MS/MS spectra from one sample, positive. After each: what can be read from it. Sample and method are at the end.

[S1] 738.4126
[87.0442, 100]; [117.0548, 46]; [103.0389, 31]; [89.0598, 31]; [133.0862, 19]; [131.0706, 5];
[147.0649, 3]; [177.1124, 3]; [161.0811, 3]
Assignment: [M+NH4]+ of C31H60O18; best candidate, uncertain: COC(=O)COCCOCCOCCOCCOCCOCCOCCOCCOCCOCCOCCOCCOCCOCC(=O)O. Class: Carboxylic acids and derivatives. Estimated probability 0.53. Elutes at 5.6 min.
Ranked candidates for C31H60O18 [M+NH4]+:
- 53% COC(=O)COCCOCCOCCOCCOCCOCCOCCOCCOCCOCCOCCOCCOCCOCC(=O)O
- 47% not listed
Fragment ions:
- 87.0442 = C4H7O2+
- 89.0598 = C4H9O2+
- 103.0389 = C4H7O3+
- 117.0548 = C5H9O3+
- 131.0706 = C6H11O3+
- 133.0862 = C6H13O3+

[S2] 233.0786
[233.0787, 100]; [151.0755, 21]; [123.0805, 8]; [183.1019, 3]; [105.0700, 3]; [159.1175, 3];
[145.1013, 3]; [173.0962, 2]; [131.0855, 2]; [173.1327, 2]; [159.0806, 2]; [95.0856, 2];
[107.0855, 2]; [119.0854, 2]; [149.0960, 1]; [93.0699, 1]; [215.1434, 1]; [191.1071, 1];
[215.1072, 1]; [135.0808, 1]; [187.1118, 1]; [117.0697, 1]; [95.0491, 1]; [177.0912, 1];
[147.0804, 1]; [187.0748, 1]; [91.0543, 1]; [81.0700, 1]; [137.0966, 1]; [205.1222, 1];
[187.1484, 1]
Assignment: Best ion formula, uncertain: C11H14NaO4+. Estimated probability 0.50. Elutes at 5.7 min.
Fragment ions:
- 93.0699 = C7H9+ (loss of C4H5NaO4)
- 95.0856 = C7H11+ (loss of C4H3NaO4)
- 105.0700 = C8H9+ (loss of C3H5NaO4)
- 107.0855 = C8H11+ (loss of C3H3NaO4)
- 119.0854 = C9H11+ (loss of C2H3NaO4)
- 123.0805 = C8H11O+ (loss of C3H3NaO3)
- 131.0855 = C10H11+ (loss of CH3NaO4)
- 135.0808 = C9H11O+ (loss of C2H3NaO3)
- 149.0960 = C10H13O+ (loss of CHNaO3)
- 151.0755 = C9H11O2+ (loss of C2H3NaO2)
- 159.0806 = C11H11O+ (loss of H3NaO3)
- 233.0787 = C11H14NaO4+ (precursor)

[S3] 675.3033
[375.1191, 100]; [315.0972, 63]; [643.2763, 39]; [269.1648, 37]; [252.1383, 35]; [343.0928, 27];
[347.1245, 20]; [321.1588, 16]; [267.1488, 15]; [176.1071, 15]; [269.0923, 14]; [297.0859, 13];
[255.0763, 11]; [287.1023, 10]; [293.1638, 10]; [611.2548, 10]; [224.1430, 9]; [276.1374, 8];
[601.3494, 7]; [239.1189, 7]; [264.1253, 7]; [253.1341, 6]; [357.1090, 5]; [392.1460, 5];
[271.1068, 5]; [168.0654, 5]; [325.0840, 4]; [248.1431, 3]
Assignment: Best ion formula, uncertain: C36H43N4O9+. Estimated probability 0.79. Elutes at 5.7 min.
Fragment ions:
- 168.0654 = C8H10NO3+
- 176.1071 = C11H14NO+
- 224.1430 = C16H18N+
- 239.1189 = C15H15N2O+
- 252.1383 = C17H18NO+
- 253.1341 = C16H17N2O+
- 255.0763 = C14H11N2O3+
- 267.1488 = C17H19N2O+
- 269.0923 = C15H13N2O3+
- 269.1648 = C17H21N2O+
- 287.1023 = C15H15N2O4+
- 315.0972 = C16H15N2O5+
- 343.0928 = C17H15N2O6+
- 347.1245 = C17H19N2O6+
- 357.1090 = C18H17N2O6+
- 375.1191 = C18H19N2O7+
- 392.1460 = C18H22N3O7+
- 643.2763 = C35H39N4O8+ (loss of CH4O)

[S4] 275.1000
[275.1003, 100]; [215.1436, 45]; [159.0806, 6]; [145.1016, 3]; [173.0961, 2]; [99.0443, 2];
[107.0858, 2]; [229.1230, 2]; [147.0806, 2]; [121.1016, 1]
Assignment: The ion is C12H16N2NaO4+. This ion alone may not settle the call. Elutes at 5.6 min.

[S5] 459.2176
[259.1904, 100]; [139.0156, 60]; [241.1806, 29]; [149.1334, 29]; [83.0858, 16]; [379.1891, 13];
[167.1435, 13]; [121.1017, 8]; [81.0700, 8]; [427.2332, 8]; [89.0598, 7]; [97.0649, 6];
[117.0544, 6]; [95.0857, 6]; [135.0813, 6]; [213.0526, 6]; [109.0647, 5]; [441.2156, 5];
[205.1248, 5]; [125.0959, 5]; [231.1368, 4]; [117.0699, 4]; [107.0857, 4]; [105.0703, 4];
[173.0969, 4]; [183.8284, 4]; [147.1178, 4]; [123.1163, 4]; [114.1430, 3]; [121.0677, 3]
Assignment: By mass alone: 167.1435 C11H19O+, 121.1017 C9H13+, 117.0544 C5H9O3+, 97.0649 C6H9O+, 95.0857 C7H11+, 89.0598 C4H9O2+, 83.0858 C6H11+, 81.0700 C6H9+. No formula scored well. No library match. Elutes at 5.5 min.

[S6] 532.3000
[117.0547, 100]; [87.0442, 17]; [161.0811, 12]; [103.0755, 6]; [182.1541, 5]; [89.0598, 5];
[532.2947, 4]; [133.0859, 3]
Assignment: By mass alone: 161.0811 C7H13O4+, 117.0547 C5H9O3+, 103.0755 C5H11O2+, 87.0442 C4H7O2+. Formula candidates: C26H43N3NaO7+, score 0.10. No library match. Elutes at 5.6 min.

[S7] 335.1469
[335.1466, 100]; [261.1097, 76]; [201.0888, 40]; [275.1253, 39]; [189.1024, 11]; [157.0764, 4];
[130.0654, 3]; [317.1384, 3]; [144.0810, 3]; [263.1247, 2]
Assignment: C16H24NaO6+; most likely C16H24O6 as [M+Na]+. No structure assigned. Estimated probability 0.89. Elutes at 5.7 min.
Fragment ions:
- 201.0888 = C11H14NaO2+ (loss of C5H10O4)
- 261.1097 = C13H18NaO4+ (loss of C3H6O2)
- 275.1253 = C14H20NaO4+ (loss of C2H4O2)
- 335.1466 = C16H24NaO6+ (precursor)

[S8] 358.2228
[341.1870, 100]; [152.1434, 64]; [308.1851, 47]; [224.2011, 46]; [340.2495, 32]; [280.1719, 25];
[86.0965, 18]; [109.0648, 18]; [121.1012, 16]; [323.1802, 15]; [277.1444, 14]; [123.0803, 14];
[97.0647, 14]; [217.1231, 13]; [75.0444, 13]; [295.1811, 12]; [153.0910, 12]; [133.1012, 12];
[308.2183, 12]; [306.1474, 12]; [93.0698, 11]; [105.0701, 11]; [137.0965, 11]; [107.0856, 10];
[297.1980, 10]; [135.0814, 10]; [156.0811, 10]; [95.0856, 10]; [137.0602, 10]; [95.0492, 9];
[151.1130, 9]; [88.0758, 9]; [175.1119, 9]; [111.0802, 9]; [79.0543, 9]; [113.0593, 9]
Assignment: Best ion formula, uncertain: C18H32NO6+. A better scan would help confirm this. Estimated probability 0.80. Elutes at 5.7 min.
Fragment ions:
- 75.0444 = C3H7O2+
- 79.0543 = C6H7+
- 86.0965 = C5H12N+
- 88.0758 = C4H10NO+
- 93.0698 = C7H9+
- 95.0492 = C6H7O+
- 95.0856 = C7H11+
- 97.0647 = C6H9O+
- 105.0701 = C8H9+
- 107.0856 = C8H11+
- 109.0648 = C7H9O+
- 111.0802 = C7H11O+
- 113.0593 = C6H9O2+
- 121.1012 = C9H13+
- 123.0803 = C8H11O+
- 133.1012 = C10H13+
- 135.0814 = C9H11O+
- 137.0602 = C8H9O2+
- 137.0965 = C9H13O+
- 152.1434 = C10H18N+
- 153.0910 = C9H13O2+
- 156.0811 = C11H10N+
- 175.1119 = C12H15O+ (loss of C6H17NO5)
- 224.2011 = C14H26NO+ (loss of C4H6O5)
- 277.1444 = C16H21O4+ (loss of C2H11NO2)
- 308.1851 = C17H26NO4+ (loss of CH6O2)

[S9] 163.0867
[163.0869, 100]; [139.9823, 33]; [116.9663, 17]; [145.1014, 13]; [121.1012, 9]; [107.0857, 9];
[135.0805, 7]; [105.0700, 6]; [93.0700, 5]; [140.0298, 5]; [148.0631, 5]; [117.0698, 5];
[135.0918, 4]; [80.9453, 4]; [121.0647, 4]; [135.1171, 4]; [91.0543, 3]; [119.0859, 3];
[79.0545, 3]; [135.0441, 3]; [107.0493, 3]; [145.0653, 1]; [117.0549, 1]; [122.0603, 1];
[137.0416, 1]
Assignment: Best ion formula, uncertain: C9H11N2O+. Elutes at 5.5 min.

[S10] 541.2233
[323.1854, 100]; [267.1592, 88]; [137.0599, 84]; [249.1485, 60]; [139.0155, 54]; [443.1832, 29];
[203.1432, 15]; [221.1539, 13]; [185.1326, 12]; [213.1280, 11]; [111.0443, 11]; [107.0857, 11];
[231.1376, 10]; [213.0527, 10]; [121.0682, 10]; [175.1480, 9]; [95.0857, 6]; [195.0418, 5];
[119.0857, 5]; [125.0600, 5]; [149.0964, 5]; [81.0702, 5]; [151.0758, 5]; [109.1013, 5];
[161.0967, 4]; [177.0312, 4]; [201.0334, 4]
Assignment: By mass alone: 137.0599 C8H9O2+, 119.0857 C9H11+, 111.0443 C6H7O2+, 107.0857 C8H11+, 95.0857 C7H11+. No formula scored well. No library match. Elutes at 5.7 min.

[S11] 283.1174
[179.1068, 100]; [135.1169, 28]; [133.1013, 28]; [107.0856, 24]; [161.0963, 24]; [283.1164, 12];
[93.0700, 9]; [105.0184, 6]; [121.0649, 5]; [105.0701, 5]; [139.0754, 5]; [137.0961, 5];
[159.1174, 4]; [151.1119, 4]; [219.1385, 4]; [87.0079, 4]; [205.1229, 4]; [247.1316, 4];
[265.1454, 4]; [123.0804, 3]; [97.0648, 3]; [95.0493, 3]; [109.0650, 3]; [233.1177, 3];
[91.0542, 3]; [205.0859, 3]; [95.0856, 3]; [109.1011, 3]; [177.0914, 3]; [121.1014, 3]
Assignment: C14H19O6+; most likely C14H18O6 as [M+H]+. No structure assigned. Estimated probability 0.84. Elutes at 5.6 min.
Fragment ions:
- 93.0700 = C7H9+ (loss of C7H10O6)
- 105.0184 = C3H5O4+ (loss of C11H14O2)
- 105.0701 = C8H9+ (loss of C6H10O6)
- 107.0856 = C8H11+ (loss of C6H8O6)
- 121.0649 = C8H9O+ (loss of C6H10O5)
- 133.1013 = C10H13+ (loss of C4H6O6)
- 135.1169 = C10H15+ (loss of C4H4O6)
- 137.0961 = C9H13O+ (loss of C5H6O5)
- 139.0754 = C8H11O2+ (loss of C6H8O4)
- 159.1174 = C12H15+ (loss of C2H4O6)
- 161.0963 = C11H13O+ (loss of C3H6O5)
- 179.1068 = C11H15O2+ (loss of C3H4O4)
- 283.1164 = C14H19O6+ (precursor)

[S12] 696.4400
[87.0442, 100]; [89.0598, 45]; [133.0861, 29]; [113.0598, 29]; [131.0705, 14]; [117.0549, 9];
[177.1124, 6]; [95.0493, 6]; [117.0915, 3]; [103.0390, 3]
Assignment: [M+NH4]+ of C30H62O16; best candidate, uncertain: HO-PEG15-OH, OCCOCCOCCOCCOCCOCCOCCOCCOCCOCCOCCOCCOCCOCCOCCO. Estimated probability 0.54. Elutes at 5.5 min.
Ranked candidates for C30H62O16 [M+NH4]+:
- 54% HO-PEG15-OH, OCCOCCOCCOCCOCCOCCOCCOCCOCCOCCOCCOCCOCCOCCOCCO
- 3% COC(COCCOCCOCCOCCOCCOCCOCCOCCOCCOCCOCCOCCOCCO)OC (in silico)
- 43% not listed
Fragment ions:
- 87.0442 = C4H7O2+
- 89.0598 = C4H9O2+
- 95.0493 = C6H7O+
- 113.0598 = C6H9O2+
- 117.0549 = C5H9O3+
- 131.0705 = C6H11O3+
- 133.0861 = C6H13O3+
- 177.1124 = C8H17O4+

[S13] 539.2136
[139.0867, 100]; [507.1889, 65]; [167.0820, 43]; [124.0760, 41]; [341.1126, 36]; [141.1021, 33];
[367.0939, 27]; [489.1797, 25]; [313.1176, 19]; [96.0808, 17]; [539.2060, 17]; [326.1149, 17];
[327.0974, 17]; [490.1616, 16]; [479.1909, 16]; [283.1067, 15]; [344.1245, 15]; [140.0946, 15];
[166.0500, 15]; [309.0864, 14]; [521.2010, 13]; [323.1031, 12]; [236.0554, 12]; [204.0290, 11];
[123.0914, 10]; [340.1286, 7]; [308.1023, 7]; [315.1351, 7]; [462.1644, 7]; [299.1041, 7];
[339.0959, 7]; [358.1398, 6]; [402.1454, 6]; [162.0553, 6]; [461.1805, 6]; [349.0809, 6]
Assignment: C27H31N4O8+; most likely C27H30N4O8 as [M+H]+. No structure assigned. Estimated probability 0.75. Elutes at 5.5 min.
Fragment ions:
- 96.0808 = C6H10N+
- 123.0914 = C7H11N2+
- 124.0760 = C7H10NO+
- 139.0867 = C7H11N2O+
- 141.1021 = C7H13N2O+
- 162.0553 = C9H8NO2+
- 166.0500 = C8H8NO3+
- 167.0820 = C8H11N2O2+
- 204.0290 = C10H6NO4+
- 236.0554 = C11H10NO5+
- 308.1023 = C17H14N3O3+
- 309.0864 = C17H13N2O4+
- 313.1176 = C17H17N2O4+
- 315.1351 = C17H19N2O4+
- 323.1031 = C18H15N2O4+
- 327.0974 = C17H15N2O5+
- 340.1286 = C18H18N3O4+ (loss of C9H13NO4)
- 341.1126 = C18H17N2O5+ (loss of C9H14N2O3)
- 344.1245 = C17H18N3O5+ (loss of C10H13NO3)
- 358.1398 = C18H20N3O5+ (loss of C9H11NO3)
- 367.0939 = C19H15N2O6+ (loss of C8H16N2O2)
- 402.1454 = C23H20N3O4+ (loss of C4H11NO4)
- 490.1616 = C26H24N3O7+ (loss of CH7NO)
- 507.1889 = C26H27N4O7+ (loss of CH4O)

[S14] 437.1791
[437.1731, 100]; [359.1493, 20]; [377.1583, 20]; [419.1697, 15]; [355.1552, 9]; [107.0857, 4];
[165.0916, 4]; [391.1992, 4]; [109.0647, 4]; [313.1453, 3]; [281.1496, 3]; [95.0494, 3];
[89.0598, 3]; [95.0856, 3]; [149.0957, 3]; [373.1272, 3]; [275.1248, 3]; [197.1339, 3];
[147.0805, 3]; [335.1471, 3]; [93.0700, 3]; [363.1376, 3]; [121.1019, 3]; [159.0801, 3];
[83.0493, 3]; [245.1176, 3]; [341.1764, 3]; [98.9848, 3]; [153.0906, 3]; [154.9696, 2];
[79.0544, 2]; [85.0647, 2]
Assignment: Neutral losses: H2O to 419.1697, C2H4O2 to 377.1583. By mass alone: 165.0916 C10H13O2+, 159.0801 C11H11O+, 109.0647 C7H9O+, 107.0857 C8H11+, 95.0856 C7H11+, 95.0494 C6H7O+, 93.0700 C7H9+, 89.0598 C4H9O2+, 85.0647 C5H9O+, 83.0493 C5H7O+, 79.0544 C6H7+. Commonly read as 89.0598 (polyethylene glycol unit), though other structures fit. No formula scored well. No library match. Elutes at 5.5 min.

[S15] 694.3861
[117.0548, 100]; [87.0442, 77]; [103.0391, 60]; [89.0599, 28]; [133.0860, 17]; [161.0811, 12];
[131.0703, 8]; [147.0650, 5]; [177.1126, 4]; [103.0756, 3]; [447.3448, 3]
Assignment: [M+NH4]+ of C29H56O17; best candidate, uncertain: COC(=O)COCCOCCOCCOCCOCCOCCOCCOCCOCCOCCOCCOCCOCC(=O)O. Class: Carboxylic acids and derivatives. Estimated probability 0.62. Elutes at 5.5 min.
Ranked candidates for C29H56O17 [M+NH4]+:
- 62% COC(=O)COCCOCCOCCOCCOCCOCCOCCOCCOCCOCCOCCOCCOCC(=O)O
- 38% not listed
Fragment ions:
- 87.0442 = C4H7O2+
- 89.0599 = C4H9O2+
- 103.0391 = C4H7O3+
- 117.0548 = C5H9O3+
- 131.0703 = C6H11O3+
- 133.0860 = C6H13O3+
- 147.0650 = C6H11O4+
- 161.0811 = C7H13O4+
- 177.1126 = C8H17O4+

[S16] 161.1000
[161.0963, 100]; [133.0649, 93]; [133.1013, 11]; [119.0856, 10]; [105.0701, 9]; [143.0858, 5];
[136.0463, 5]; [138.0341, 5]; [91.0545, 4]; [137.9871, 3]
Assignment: No formula scored well. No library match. Elutes at 5.6 min.

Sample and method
Source: Pseudo-nitzschia galaxiae
Instrument: Q-Exactive
This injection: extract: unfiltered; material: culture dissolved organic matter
Study: Pseudonitzschia Metabolomes
